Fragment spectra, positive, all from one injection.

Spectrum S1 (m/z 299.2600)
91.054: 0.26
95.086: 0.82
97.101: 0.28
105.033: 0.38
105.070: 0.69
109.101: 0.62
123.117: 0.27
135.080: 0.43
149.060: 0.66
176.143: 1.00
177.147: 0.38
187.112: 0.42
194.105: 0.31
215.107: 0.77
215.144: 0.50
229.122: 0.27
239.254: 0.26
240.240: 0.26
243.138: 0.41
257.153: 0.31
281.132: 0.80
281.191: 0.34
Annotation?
By mass alone: 97.101 C7H13+, 95.086 C7H11+, 91.054 C7H7+. Formula: undetermined. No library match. Eluted at 18.3 min.

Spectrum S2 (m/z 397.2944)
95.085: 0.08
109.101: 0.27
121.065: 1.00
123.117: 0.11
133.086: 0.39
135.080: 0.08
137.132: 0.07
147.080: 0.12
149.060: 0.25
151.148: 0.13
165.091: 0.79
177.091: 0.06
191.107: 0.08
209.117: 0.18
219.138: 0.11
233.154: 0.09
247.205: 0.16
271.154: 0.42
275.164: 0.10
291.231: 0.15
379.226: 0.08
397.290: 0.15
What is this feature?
[M+H]+ of C23H40O5; a weak lead is nonoxynol 4, CCCCCCCCCc1ccc(OCCOCCOCCOCCO)cc1 or something close to it. Eluted at 18.4 min.
Fragment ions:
  m/z 397.290 C23H41O5+ (precursor)
  m/z 291.231 C19H31O2+
  m/z 271.154 C14H23O5+
  m/z 247.205 C17H27O+
  m/z 209.117 C12H17O3+
  m/z 191.107 C12H15O2+
  m/z 177.091 C11H13O2+
  m/z 165.091 C10H13O2+
  m/z 151.148 C11H19+
  m/z 149.060 C9H9O2+
  m/z 147.080 C10H11O+
  m/z 137.132 C10H17+
  m/z 135.080 C9H11O+
  m/z 123.117 C9H15+
  m/z 121.065 C8H9O+
  m/z 109.101 C8H13+
  m/z 95.085 C7H11+
Structure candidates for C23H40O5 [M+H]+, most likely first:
  nonoxynol 4, CCCCCCCCCc1ccc(OCCOCCOCCOCCO)cc1 9%
  CCCCCCC(C)(C)c1ccc(OCCOCCOCCOCCO)cc1 6%
  something else 85%

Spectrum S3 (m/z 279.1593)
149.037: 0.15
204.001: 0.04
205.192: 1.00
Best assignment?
Ion formula probably C16H23O4+. Much of the strong signal is not assigned to this ion. Eluted at 18.4 min.

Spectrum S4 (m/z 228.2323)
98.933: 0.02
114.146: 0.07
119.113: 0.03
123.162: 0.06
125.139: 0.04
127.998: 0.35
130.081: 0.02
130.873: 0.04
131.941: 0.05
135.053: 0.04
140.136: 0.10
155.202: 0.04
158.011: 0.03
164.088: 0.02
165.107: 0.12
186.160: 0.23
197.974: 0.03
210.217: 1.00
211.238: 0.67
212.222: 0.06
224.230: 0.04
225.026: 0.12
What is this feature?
Ion formula probably C14H30NO+. This scan alone may not settle the call. Much of the strong signal is not assigned to this ion. Eluted at 18.4 min.

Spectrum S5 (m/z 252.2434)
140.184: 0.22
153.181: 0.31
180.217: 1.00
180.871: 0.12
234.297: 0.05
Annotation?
Ion formula C15H30N3+; adduct and structure open. This scan alone may not settle the call. Much of the strong signal is not assigned to this ion. Eluted at 18.4 min.

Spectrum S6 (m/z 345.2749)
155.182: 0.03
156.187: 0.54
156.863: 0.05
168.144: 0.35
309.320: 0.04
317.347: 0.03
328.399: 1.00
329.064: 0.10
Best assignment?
Ion formula probably C21H38NaO2+. Another ion of the same compound would help confirm this. Much of the strong signal is not assigned to this ion. Eluted at 18.4 min.

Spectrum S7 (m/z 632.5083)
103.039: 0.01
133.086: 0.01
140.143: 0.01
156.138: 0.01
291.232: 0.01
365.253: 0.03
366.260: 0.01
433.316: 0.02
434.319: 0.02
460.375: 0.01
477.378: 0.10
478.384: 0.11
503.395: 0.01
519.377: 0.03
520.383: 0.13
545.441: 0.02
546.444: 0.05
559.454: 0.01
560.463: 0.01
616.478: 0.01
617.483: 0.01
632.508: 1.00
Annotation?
Tentative formulas, best first: C35H70NO8+, score 0.53. Assuming C35H70NO8+: main product ions: 616.478 C34H66NO8+, 559.454 C32H63O7+, 545.441 C31H61O7+, 520.383 C27H54NO8+, 503.395 C28H55O7+, 477.378 C26H53O7+, 433.316 C23H45O7+, 365.253 C18H37O7+, 291.232 C19H31O2+, 156.138 C9H18NO+, 103.039 C4H7O3+. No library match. Eluted at 18.4 min.

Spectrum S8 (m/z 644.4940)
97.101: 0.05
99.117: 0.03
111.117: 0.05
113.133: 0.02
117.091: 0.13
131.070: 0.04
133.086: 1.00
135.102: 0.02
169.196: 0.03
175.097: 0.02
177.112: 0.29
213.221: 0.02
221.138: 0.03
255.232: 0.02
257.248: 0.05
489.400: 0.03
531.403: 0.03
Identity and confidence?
[M+NH4]+ of C32H66O11; a weak lead is CCCCCCCCCCCCOCCOCCOCCOCCOCCOCCOCCOCCOCCOCCO or something close to it. Class: Organooxygen compounds. Eluted at 18.5 min.
Fragment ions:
  m/z 257.248 C16H33O2+
  m/z 177.112 C8H17O4+
  m/z 133.086 C6H13O3+
  m/z 131.070 C6H11O3+
  m/z 117.091 C6H13O2+
  m/z 111.117 C8H15+
  m/z 97.101 C7H13+
Structure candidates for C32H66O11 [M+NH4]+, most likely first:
  CCCCCCCCCCCCOCCOCCOCCOCCOCCOCCOCCOCCOCCOCCO 70%
  something else 30%

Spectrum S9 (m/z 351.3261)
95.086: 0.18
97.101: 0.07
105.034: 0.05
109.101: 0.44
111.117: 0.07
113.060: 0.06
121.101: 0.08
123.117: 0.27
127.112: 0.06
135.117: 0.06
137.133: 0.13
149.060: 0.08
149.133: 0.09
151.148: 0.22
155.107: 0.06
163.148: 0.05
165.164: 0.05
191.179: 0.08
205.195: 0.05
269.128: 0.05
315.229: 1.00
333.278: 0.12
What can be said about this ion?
C23H43O2+; most likely C23H42O2 as [M+H]+. No structure assigned. Eluted at 18.5 min.
Fragment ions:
  m/z 205.195 C15H25+
  m/z 191.179 C14H23+
  m/z 165.164 C12H21+
  m/z 163.148 C12H19+
  m/z 155.107 C9H15O2+
  m/z 151.148 C11H19+
  m/z 149.133 C11H17+
  m/z 137.133 C10H17+
  m/z 135.117 C10H15+
  m/z 127.112 C8H15O+
  m/z 123.117 C9H15+
  m/z 121.101 C9H13+
  m/z 113.060 C6H9O2+
  m/z 111.117 C8H15+
  m/z 109.101 C8H13+
  m/z 97.101 C7H13+
  m/z 95.086 C7H11+

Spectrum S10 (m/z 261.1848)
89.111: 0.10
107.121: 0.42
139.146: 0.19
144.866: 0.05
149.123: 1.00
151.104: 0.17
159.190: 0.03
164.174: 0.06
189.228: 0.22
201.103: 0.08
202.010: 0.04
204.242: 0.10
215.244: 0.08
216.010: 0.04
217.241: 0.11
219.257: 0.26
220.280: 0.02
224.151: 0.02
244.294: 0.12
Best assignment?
Ion formula C17H25O2+; adduct and structure open. This scan alone may not settle the call. Much of the strong signal is not assigned to this ion. Eluted at 18.6 min.

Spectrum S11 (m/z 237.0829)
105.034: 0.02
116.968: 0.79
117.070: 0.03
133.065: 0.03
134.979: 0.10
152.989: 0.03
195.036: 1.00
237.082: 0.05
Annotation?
Likely calcium adduct ion: CaC8H21O3S+. Eluted at 18.6 min.

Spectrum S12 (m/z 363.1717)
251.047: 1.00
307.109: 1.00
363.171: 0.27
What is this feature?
C20H28O4P+; most likely C20H27O4P as [M+H]+. No structure assigned. Class: Organic phosphoric acids and derivatives. Eluted at 18.6 min.
Fragment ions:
  m/z 363.171 C20H28O4P+ (precursor)
  m/z 307.109 C16H20O4P+ (C4H8 lost)
  m/z 251.047 C12H12O4P+
Structure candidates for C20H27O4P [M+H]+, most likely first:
  bis(4-tert-butylphenyl) hydrogen phosphate, CC(C)(C)c1ccc(OP(=O)(O)Oc2ccc(C(C)(C)C)cc2)cc1 28%
  bis(2-tert-butylphenyl) hydrogen phosphate, CC(C)(C)c1ccccc1OP(=O)(O)Oc1ccccc1C(C)(C)C 8%
  something else 64%

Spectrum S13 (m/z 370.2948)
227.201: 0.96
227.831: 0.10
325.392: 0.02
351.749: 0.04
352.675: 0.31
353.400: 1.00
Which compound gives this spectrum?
Ion formula probably C21H40NO4+. Much of the strong signal is not assigned to this ion. Eluted at 18.7 min.

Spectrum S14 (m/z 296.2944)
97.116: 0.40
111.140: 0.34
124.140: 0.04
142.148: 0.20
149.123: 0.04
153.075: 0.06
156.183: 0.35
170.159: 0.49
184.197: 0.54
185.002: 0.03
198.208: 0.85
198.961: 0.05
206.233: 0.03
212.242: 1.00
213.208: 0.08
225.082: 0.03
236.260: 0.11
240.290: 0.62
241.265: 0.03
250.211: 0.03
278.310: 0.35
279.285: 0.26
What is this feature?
Ion formula C19H38NO+; adduct and structure open. This scan alone may not settle the call. Much of the strong signal is not assigned to this ion. Eluted at 18.7 min.

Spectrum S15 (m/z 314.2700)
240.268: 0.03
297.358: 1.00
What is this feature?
Ion formula probably C18H36NO3+. This scan alone may not settle the call. Much of the strong signal is not assigned to this ion. Eluted at 18.7 min.

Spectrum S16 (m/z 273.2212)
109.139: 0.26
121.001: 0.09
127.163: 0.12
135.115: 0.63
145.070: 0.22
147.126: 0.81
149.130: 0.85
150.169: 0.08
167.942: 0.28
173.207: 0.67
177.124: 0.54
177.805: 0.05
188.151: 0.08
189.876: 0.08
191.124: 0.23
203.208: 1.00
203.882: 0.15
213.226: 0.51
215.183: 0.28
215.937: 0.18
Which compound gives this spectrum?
Ion formula C19H29O+; adduct and structure open. This scan alone may not settle the call. Much of the strong signal is not assigned to this ion. Eluted at 18.7 min.

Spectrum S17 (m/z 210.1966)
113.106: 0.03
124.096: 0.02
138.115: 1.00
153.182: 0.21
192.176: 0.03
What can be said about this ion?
C12H24N3+; most likely C12H23N3 as [M+H]+. No structure assigned. This scan alone may not settle the call. Eluted at 18.8 min.

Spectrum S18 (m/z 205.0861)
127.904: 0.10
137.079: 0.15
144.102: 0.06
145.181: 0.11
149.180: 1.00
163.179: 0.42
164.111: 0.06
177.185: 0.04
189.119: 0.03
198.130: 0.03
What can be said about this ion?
Ion formula C12H13O3+; adduct and structure open. This scan alone may not settle the call. Much of the strong signal is not assigned to this ion. Eluted at 18.8 min.

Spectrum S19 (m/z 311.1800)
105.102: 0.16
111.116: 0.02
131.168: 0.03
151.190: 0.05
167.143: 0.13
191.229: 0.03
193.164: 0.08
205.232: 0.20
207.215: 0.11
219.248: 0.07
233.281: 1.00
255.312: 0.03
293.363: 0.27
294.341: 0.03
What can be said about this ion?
By mass alone: 167.143 C11H19O+, 105.102 C4H13N2O+. Formula: undetermined. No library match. Eluted at 18.9 min.

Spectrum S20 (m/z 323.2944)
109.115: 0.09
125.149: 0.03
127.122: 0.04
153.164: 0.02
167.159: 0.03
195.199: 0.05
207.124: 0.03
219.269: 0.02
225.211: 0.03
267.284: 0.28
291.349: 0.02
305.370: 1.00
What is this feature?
Ion formula C21H39O2+; adduct and structure open. This scan alone may not settle the call. Much of the strong signal is not assigned to this ion. Eluted at 18.9 min.

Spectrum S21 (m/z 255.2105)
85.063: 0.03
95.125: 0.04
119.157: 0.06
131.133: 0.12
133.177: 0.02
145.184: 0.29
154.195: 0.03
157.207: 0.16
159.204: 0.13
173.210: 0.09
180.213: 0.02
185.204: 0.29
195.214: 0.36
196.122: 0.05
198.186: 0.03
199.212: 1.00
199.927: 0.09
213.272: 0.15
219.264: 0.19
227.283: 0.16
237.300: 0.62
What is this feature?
Ion formula probably C19H27+. Another ion of the same compound would help confirm this. Much of the strong signal is not assigned to this ion. Eluted at 19.0 min.

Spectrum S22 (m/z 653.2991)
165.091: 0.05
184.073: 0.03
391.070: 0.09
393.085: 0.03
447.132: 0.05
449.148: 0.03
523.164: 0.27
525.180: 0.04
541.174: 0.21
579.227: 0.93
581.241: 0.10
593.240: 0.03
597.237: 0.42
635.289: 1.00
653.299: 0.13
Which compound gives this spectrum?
Neutral losses: H2O to 635.289, C4H8 to 597.237. Tentative formulas, best first: C34H42FN4O8+, score 0.90. The first would be C34H41FN4O8 as [M+H]+. Assuming C34H42FN4O8+: assigned ions: 635.289 C34H40FN4O7+, 597.237 C30H34FN4O8+, 581.241 C30H34FN4O7+, 579.227 C30H32FN4O7+, 541.174 C26H26FN4O8+, 523.164 C26H24FN4O7+, 165.091 C10H13O2+. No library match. Eluted at 19.0 min.

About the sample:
Organism or sample type: Homo sapiens
Acquired on: LTQ Orbitrap Velos
Material: primary human airway epithelial cells
Time: 48 h
Treatment: mock infection
Method: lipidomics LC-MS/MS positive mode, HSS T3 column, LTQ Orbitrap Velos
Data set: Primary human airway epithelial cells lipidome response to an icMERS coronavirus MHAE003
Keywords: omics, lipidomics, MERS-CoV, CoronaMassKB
